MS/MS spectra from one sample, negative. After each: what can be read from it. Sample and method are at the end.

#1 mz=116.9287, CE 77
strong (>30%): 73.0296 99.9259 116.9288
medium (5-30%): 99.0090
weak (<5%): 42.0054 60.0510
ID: No formula scored well. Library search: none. The spectrum may be mixed. Retention time: 12.4 min.

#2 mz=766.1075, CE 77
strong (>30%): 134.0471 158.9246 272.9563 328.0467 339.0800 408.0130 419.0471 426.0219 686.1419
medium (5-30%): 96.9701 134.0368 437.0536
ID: [M-H]- of C21H36N7O16P3S, probably Coenzyme a, CC(C)(COP(=O)(O)OP(=O)(O)OCC1OC(n2cnc3c(N)ncnc32)C(O)C1OP(=O)(O)O)C(O)C(=O)NCCC(=O)NCCS. Likely class: Purine nucleotides. Retention time: 12.4 min.
Ranked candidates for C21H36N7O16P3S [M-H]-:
Coenzyme a, CC(C)(COP(=O)(O)OP(=O)(O)OCC1OC(n2cnc3c(N)ncnc32)C(O)C1OP(=O)(O)O)C(O)C(=O)NCCC(=O)NCCS: 0.75
none of these: 0.25
Fragment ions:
686.1419: C21H34N7O13P2S-
134.0471: C5H4N5- deprotonated adenine
96.9701: H2O4P- dihydrogen phosphate

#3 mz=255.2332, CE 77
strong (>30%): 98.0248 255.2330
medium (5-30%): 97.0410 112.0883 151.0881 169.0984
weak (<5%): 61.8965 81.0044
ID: Tentative composition C16H31O2-. Possibly formed in the source. Retention time: 12.4 min.

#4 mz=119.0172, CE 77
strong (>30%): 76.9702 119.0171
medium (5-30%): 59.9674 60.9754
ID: Tentative composition C4H7O2S-. Likely class: Sulfonyls. Retention time: 12.4 min.
Fragment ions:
119.0171: precursor
76.9702: CHO2S-
60.9754: CHOS-

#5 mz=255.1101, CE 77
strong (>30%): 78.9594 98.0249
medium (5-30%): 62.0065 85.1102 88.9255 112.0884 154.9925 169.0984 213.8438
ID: Tentative composition C10H15N4O4-. A better scan would help confirm this. The spectrum may be mixed. Retention time: 12.4 min.
Fragment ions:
169.0984: C8H13N2O2-
112.0884: C5H10N3-
98.0249: C4H4NO2-

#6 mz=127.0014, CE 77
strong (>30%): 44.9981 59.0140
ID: Likely salt cluster ion: C3H4O4Na-. Retention time: 12.4 min.

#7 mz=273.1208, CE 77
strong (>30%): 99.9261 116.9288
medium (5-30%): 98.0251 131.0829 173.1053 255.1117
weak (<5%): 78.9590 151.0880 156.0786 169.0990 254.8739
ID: Tentative composition C10H17N4O5-. Much of the strong signal is not assigned to this ion. The spectrum may be mixed. Retention time: 12.4 min.

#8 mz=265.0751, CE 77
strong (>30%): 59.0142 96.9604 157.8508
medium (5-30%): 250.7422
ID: Tentative composition C10H17O6S-. Retention time: 12.4 min.
Fragment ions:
96.9604: HO4S-
59.0142: C2H3O2-

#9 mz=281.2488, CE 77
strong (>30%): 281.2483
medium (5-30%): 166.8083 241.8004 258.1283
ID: Ion formula C18H33O2-; adduct and structure open. Retention time: 12.4 min.

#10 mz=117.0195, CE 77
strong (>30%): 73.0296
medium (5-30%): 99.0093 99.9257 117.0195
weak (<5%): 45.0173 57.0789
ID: [M-H]- of C4H6O4; best candidate, uncertain: Succinic acid, O=C(O)CCC(=O)O. Retention time: 12.4 min.
Ranked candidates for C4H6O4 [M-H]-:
Succinic acid, O=C(O)CCC(=O)O: 0.60
none of these: 0.40
Fragment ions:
117.0195: precursor
99.0093: C4H3O3-
73.0296: C3H5O2-

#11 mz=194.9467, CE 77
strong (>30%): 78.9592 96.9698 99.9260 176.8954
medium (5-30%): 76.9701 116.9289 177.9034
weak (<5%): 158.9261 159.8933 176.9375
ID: Likely inorganic or metal-containing ion. The spectrum may be mixed. Retention time: 12.4 min.

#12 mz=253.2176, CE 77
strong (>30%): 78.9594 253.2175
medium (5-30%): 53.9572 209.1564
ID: C16H29O2-; most likely C16H30O2 as [M-H]-. No structure assigned. Retention time: 12.5 min.

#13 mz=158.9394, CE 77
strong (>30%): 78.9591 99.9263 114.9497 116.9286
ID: Likely metal adduct ion. Retention time: 12.5 min.

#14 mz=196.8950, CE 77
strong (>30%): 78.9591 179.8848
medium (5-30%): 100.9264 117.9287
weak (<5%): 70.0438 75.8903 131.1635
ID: Likely inorganic or metal-containing ion. Retention time: 12.5 min.

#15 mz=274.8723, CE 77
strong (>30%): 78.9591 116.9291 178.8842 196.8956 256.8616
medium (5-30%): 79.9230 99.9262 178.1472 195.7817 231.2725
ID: Likely inorganic or metal-containing ion. Retention time: 12.5 min.

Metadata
Species: Escherichia coli
Mass spectrometer: Thermo Orbitrap Exploris 240
Preparation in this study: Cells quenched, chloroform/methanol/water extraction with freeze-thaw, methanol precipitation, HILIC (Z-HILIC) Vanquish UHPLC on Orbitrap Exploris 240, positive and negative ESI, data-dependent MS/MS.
This injection: treatment: untreated growth control; time: 0 h; material: bacterial cell pellet; strain: clinical isolate
Data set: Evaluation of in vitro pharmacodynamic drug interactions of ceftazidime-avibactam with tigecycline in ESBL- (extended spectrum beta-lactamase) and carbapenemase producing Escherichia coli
